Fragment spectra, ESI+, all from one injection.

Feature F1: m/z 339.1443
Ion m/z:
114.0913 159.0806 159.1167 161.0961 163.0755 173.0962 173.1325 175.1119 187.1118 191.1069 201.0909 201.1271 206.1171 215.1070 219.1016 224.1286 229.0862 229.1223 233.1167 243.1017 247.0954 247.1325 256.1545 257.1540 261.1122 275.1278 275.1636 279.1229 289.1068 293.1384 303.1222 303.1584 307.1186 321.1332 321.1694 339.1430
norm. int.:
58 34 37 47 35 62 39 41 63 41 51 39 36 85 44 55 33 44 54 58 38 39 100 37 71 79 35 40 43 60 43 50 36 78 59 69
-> C17H23O7+; most likely C17H22O7 as [M+H]+. No structure assigned. Estimated probability 0.93. Elutes at 343 s.
Peak formulas, by exact mass: 159.0806 C11H11O+; 159.1167 C12H15+; 161.0961 C11H13O+; 163.0755 C10H11O2+; 173.0962 C12H13O+; 173.1325 C13H17+; 175.1119 C12H15O+; 187.1118 C13H15O+; 191.1069 C12H15O2+; 201.0909 C13H13O2+; 201.1271 C14H17O+; 215.1070 C14H15O2+; 219.1016 C13H15O3+; 229.0862 C14H13O3+; 229.1223 C15H17O2+; 233.1167 C14H17O3+; 243.1017 C15H15O3+ loss of C2H8O4; 247.1325 C15H19O3+ loss of C2H4O4; 261.1122 C15H17O4+ loss of C2H6O3; 275.1278 C16H19O4+ loss of CH2O2 + H2O; 279.1229 C15H19O5+ loss of C2H4O2; 289.1068 C16H17O5+ loss of CH6O2; 293.1384 C16H21O5+ loss of CH2O2; 303.1222 C17H19O5+ loss of 2 H2O; 307.1186 C16H19O6+ loss of CH4O; 321.1332 C17H21O6+ loss of H2O; 339.1430 C17H23O7+ (precursor)

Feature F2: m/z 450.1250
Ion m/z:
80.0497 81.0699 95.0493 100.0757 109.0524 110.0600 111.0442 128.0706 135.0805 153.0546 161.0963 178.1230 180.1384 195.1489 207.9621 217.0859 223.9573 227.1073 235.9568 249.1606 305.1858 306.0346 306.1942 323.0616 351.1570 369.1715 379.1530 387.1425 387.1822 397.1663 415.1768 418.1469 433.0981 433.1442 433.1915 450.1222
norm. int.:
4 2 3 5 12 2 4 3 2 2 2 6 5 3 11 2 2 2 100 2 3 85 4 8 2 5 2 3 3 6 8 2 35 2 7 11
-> Losses from the precursor: NH3 to 433.0981. Tentative formulas, best first: C21H25ClN3O4S+ (score 0.48, explains 79%). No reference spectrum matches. Elutes at 351 s.

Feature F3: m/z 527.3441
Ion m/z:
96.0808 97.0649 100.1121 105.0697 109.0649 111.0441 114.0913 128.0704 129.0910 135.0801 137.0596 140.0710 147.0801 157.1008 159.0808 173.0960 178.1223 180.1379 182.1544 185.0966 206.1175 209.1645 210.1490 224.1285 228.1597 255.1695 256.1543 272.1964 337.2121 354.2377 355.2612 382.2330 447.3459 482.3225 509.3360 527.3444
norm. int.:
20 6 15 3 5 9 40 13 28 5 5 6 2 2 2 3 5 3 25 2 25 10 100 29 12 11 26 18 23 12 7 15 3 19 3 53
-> C26H47N4O7+; most likely C26H46N4O7 as [M+H]+. No structure assigned. Estimated probability 0.86. Elutes at 352 s.
Peak formulas, by exact mass: 96.0808 C6H10N+; 97.0649 C6H9O+; 100.1121 C6H14N+; 109.0649 C7H9O+; 111.0441 C6H7O2+; 114.0913 C6H12NO+; 128.0704 C6H10NO2+; 129.0910 C7H13O2+; 135.0801 C9H11O+; 137.0596 C8H9O2+; 140.0710 C7H10NO2+; 178.1223 C11H16NO+; 182.1544 C11H20NO+; 206.1175 C12H16NO2+; 209.1645 C12H21N2O+; 210.1490 C12H20NO2+; 224.1285 C12H18NO3+; 228.1597 C12H22NO3+; 255.1695 C13H23N2O3+; 256.1543 C13H22NO4+; 272.1964 C13H26N3O3+; 337.2121 C18H29N2O4+; 354.2377 C18H32N3O4+; 382.2330 C19H32N3O5+; 482.3225 C25H44N3O6+ loss of CH3NO; 527.3444 C26H47N4O7+ (precursor)

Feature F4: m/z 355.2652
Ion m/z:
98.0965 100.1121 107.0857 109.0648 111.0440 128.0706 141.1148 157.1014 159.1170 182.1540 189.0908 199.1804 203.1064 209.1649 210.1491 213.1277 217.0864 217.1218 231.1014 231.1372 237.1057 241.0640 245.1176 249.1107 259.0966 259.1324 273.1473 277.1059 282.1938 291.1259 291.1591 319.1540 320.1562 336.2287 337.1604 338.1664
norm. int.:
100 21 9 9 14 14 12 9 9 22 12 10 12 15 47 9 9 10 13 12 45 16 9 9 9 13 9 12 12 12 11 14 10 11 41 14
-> Low-mass fragments fit 159.1170 C12H15+, 157.1014 C12H13+, 128.0706 C6H10NO2+, 111.0440 C6H7O2+, 109.0648 C7H9O+, 107.0857 C8H11+, 100.1121 C6H14N+, 98.0965 C6H12N+. Formula: undetermined. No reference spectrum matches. Elutes at 354 s.

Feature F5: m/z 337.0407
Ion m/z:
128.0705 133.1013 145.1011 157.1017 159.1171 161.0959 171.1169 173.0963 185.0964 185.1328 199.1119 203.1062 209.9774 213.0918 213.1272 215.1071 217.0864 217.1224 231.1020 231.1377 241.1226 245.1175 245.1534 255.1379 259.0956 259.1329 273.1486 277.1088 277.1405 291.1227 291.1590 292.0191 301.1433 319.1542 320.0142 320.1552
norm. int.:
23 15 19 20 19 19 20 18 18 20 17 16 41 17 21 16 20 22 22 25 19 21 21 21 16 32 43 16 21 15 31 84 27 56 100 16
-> Losses from the precursor: NH3 to 320.0142, CH3NO to 292.0191. Low-mass fragments fit 133.1013 C10H13+, 128.0705 C6H10NO2+. Formula: undetermined. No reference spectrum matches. Elutes at 381 s.

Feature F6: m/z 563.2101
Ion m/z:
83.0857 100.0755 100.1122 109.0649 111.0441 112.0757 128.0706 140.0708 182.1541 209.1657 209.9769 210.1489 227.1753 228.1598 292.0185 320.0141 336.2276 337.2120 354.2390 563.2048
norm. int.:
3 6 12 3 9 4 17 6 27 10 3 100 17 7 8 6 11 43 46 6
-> Low-mass fragments fit 140.0708 C7H10NO2+, 128.0706 C6H10NO2+, 111.0441 C6H7O2+, 100.1122 C6H14N+, 100.0755 C5H10NO+. Tentative formulas, best first: C24H39N2O9S2+ (score 0.18, explains 100%). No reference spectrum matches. Elutes at 383 s.

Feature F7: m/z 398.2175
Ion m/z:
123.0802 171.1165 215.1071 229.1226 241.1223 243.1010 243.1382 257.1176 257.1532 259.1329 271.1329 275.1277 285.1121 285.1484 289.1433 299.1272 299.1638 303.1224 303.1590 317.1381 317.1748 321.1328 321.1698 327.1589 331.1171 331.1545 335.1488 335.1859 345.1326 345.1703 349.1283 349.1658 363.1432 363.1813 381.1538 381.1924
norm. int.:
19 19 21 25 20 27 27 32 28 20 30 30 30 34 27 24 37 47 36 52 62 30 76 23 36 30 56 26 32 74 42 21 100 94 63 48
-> C20H32NO7+; most likely C20H28O7 as [M+NH4]+. No structure assigned. Estimated probability 0.99. Elutes at 391 s.
Peak formulas, by exact mass: 123.0802 C8H11O+; 171.1165 C13H15+; 215.1071 C14H15O2+; 257.1532 C17H21O2+; 271.1329 C17H19O3+; 285.1121 C17H17O4+; 285.1484 C18H21O3+; 289.1433 C17H21O4+; 299.1272 C18H19O4+ loss of C2H13NO3; 299.1638 C19H23O3+ loss of CH9NO4; 303.1224 C17H19O5+ loss of C3H13NO2; 303.1590 C18H23O4+ loss of C2H9NO3; 317.1381 C18H21O5+ loss of C2H11NO2; 317.1748 C19H25O4+ loss of CH7NO3; 321.1328 C17H21O6+ loss of C3H11NO; 321.1698 C18H25O5+ loss of C2H7NO2; 327.1589 C20H23O4+ loss of H9NO3; 331.1545 C19H23O5+ loss of CH9NO2; 335.1488 C18H23O6+ loss of C2H9NO; 335.1859 C19H27O5+ loss of CH5NO2; 345.1703 C20H25O5+ loss of 2 H2O + NH3; 349.1658 C19H25O6+ loss of CH7NO; 363.1813 C20H27O6+ loss of H2O + NH3; 381.1924 C20H29O7+ loss of NH3

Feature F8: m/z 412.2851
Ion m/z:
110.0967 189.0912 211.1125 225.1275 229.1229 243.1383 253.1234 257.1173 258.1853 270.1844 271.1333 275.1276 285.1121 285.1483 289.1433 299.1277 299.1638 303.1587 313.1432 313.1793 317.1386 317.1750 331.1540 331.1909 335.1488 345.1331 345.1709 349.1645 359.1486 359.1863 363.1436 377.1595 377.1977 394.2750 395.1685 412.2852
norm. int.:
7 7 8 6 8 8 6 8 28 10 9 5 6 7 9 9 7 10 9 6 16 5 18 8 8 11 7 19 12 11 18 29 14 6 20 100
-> Tentative composition C26H38NO3+. Much of the strong signal is not assigned to this ion. Elutes at 404 s.

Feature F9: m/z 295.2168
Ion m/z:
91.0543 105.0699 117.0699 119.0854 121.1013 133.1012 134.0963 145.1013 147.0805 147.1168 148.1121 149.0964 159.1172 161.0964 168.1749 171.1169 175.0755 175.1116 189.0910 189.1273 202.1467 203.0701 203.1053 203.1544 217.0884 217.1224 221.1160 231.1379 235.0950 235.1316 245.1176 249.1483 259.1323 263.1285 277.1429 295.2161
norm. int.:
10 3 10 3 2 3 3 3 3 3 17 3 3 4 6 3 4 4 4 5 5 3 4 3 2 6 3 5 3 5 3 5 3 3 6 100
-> The ion is C20H27N2+. Elutes at 404 s.

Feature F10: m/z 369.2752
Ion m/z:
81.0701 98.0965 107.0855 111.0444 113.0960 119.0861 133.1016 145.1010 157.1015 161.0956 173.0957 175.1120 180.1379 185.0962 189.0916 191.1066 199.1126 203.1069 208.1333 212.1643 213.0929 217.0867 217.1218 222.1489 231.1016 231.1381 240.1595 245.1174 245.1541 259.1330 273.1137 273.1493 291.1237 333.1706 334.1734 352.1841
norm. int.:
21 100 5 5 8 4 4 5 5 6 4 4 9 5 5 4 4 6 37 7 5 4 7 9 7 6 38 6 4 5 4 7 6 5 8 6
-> Tentative formulas, best first: C20H37N2O4+ (score 0.58, explains 67%). Top candidate: [M+H]+ of C20H36N2O4. If C20H37N2O4+: fragment formulas: 240.1595 C13H22NO3+, 222.1489 C13H20NO2+, 212.1643 C12H22NO2+, 208.1333 C12H18NO2+, 199.1126 C14H15O+, 191.1066 C12H15O2+, 189.0916 C12H13O2+, 185.0962 C13H13O+, 180.1379 C11H18NO+, 175.1120 C12H15O+, 173.0957 C12H13O+, 161.0956 C11H13O+, 157.1015 C12H13+, 145.1010 C11H13+, 133.1016 C10H13+, 119.0861 C9H11+, 113.0960 C7H13O+, 111.0444 C6H7O2+, 107.0855 C8H11+, 98.0965 C6H12N+, 81.0701 C6H9+. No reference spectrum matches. Elutes at 405 s.

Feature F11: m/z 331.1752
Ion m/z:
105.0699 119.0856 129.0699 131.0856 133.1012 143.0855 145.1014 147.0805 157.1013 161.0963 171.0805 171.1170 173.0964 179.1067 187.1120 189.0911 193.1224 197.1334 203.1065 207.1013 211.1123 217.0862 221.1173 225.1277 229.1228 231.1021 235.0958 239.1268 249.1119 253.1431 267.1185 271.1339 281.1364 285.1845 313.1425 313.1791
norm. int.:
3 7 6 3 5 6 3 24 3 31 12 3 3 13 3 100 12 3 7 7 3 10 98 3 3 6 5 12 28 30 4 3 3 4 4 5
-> C16H27O7+; most likely C16H26O7 as [M+H]+. No structure assigned. Estimated probability 0.95. Elutes at 427 s.
Peak formulas, by exact mass: 119.0856 C9H11+; 129.0699 C10H9+; 133.1012 C10H13+; 143.0855 C11H11+; 147.0805 C10H11O+; 161.0963 C11H13O+; 171.0805 C12H11O+; 179.1067 C11H15O2+; 193.1224 C12H17O2+; 203.1065 C13H15O2+; 217.0862 C13H13O3+; 221.1173 C13H17O3+; 231.1021 C14H15O3+; 235.0958 C13H15O4+ loss of C3H12O3; 249.1119 C14H17O4+ loss of C2H10O3; 253.1431 C14H21O4+ loss of C2H6O3

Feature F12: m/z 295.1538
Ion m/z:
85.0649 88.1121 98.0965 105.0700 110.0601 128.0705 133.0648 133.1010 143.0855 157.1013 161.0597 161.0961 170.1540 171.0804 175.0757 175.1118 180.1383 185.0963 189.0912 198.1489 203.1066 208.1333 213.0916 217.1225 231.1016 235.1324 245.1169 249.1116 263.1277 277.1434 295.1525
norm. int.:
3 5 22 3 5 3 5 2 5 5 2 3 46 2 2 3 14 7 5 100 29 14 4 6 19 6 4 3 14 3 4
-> C16H23O5+; most likely C16H22O5 as [M+H]+. No structure assigned. Much of the strong signal is not assigned to this ion. Elutes at 442 s.

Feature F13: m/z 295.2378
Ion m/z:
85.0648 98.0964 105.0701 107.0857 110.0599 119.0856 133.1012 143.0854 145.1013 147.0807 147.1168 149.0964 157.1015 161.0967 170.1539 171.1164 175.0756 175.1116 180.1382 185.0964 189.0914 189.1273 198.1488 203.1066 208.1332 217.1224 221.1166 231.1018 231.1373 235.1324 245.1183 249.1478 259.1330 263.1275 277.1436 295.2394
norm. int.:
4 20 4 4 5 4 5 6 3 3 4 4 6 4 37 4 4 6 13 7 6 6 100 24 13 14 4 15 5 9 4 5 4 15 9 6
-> Low-mass fragments fit 170.1539 C10H20NO+, 110.0599 C6H8NO+, 98.0964 C6H12N+. Tentative formulas, best first: C17H31N2O2+ (score 0.19, explains 49%). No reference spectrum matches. Elutes at 443 s.

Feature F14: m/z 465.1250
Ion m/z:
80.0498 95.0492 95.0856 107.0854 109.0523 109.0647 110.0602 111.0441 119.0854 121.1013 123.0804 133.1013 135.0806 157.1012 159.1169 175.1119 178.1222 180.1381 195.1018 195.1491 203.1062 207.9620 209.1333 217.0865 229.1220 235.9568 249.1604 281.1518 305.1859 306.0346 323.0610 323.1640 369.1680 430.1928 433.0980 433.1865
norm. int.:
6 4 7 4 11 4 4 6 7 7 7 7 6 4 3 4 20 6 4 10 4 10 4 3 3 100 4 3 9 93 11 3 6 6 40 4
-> Losses from the precursor: CH4O to 433.0980. Low-mass fragments fit 135.0806 C9H11O+, 133.1013 C10H13+, 123.0804 C8H11O+, 121.1013 C9H13+, 119.0854 C9H11+, 111.0441 C6H7O2+, 95.0856 C7H11+, 80.0498 C5H6N+. Tentative formulas, best first: C22H26ClN2O5S+ (score 0.13, explains 93%). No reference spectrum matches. Elutes at 454 s.

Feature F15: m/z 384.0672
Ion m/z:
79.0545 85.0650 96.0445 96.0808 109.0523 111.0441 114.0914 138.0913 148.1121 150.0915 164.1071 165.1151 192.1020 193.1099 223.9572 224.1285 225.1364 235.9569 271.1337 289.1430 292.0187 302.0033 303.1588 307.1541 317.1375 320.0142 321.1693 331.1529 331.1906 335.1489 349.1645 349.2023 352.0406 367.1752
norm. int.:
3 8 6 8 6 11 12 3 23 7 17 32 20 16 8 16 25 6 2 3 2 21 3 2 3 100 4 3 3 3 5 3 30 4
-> Losses from the precursor: CH4O to 352.0406. Low-mass fragments fit 164.1071 C10H14NO+, 150.0915 C9H12NO+, 148.1121 C10H14N+, 114.0914 C6H12NO+, 111.0441 C6H7O2+, 96.0808 C6H10N+, 96.0445 C5H6NO+, 85.0650 C5H9O+. Tentative formulas, best first: C17H19ClNO5S+ (score 0.09, explains 97%). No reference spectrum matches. Elutes at 468 s.

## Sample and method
Source given for the study: environmental samples
Mass spectrometer: Q Exactive
Method: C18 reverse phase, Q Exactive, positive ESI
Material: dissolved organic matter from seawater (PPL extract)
Extract: solid phase extraction (PPL), methanol
Project: Lab ETNP 2017 and 2018
MassIVE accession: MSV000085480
